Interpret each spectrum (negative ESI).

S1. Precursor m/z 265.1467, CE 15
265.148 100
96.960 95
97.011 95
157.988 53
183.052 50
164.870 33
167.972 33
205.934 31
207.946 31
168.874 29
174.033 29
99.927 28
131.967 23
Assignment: Composition C12H25O4S-; not identified further. This scan alone may not settle the call. The spectrum may be mixed. Eluted at 571 s.

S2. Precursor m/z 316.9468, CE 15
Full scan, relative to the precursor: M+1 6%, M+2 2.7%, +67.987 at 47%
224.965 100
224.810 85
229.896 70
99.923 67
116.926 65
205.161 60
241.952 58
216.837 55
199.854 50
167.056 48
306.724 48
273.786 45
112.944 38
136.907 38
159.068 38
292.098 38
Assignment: Reads as inorganic or metal-containing ion. This scan alone may not settle the call. (p = 0.78). Eluted at 574 s.

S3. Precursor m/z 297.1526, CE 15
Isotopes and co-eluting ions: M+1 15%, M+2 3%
183.013 100 C8H7O3S-
297.152 83 C16H25O3S- (precursor)
119.051 14 C8H7O-
185.007 8
184.018 6
184.013 6
264.990 3
155.984 3
241.091 2
154.947 2
241.287 2
198.036 2
155.991 2
79.956 2
182.211 2
208.022 2
116.931 2
267.004 1
210.882 1
99.928 1
173.060 1
205.978 1
Assignment: Likely formula C16H26O3S ([M-H]-, ion C16H25O3S-). This scan alone may not settle the call. (p = 0.93). Eluted at 545 s.

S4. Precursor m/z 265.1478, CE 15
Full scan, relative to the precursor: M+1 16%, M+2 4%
265.148 100 C12H25O4S- (precursor)
96.961 59 HO4S-
61.938 7
218.267 6
98.958 6
123.872 6
163.120 5
206.925 5
229.188 5
121.857 5
217.987 5
161.166 4
174.992 4
81.952 4
167.990 4
77.890 3
164.074 3
165.975 3
56.024 3
179.035 3
74.064 3
100.881 3
Assignment: Best ion formula, uncertain: C12H25O4S-. (p = 0.67). Eluted at 556 s.

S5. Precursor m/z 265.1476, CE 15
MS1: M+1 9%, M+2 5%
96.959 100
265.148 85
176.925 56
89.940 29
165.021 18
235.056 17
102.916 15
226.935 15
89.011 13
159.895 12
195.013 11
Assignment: Best ion formula, uncertain: C12H25O4S-. Eluted at 565 s.

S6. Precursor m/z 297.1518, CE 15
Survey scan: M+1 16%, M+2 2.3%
297.153 100 C16H25O3S- (precursor)
183.012 82 C8H7O3S-
184.017 13
198.038 7
179.053 6 C10H11OS-
264.864 5
216.835 5
169.999 5
156.059 4
245.829 4
196.016 4
253.256 4
212.080 4
120.052 4
185.007 3
258.105 3
239.078 2
233.839 2
184.142 2
167.121 2
277.851 2
170.004 1
Assignment: Likely formula C16H26O3S ([M-H]-, ion C16H25O3S-). This scan alone may not settle the call. (p = 0.93). Eluted at 570 s.

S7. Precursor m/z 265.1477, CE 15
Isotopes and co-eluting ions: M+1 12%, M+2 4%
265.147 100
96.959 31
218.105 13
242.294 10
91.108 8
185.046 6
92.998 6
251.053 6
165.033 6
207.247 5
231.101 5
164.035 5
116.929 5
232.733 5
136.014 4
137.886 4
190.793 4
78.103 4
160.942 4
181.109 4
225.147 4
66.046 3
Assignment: Best ion formula, uncertain: C12H25O4S-. Eluted at 541 s.

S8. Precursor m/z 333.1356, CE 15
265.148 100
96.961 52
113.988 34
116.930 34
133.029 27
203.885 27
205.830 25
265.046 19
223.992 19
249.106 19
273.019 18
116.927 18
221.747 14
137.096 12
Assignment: Best ion formula, uncertain: C13H26NaO6S-. Another ion of the same compound would help confirm this. Much of the strong signal is not assigned to this ion. The spectrum may be mixed. Eluted at 555 s.

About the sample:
MS platform: Waters SYNAPT G2-S
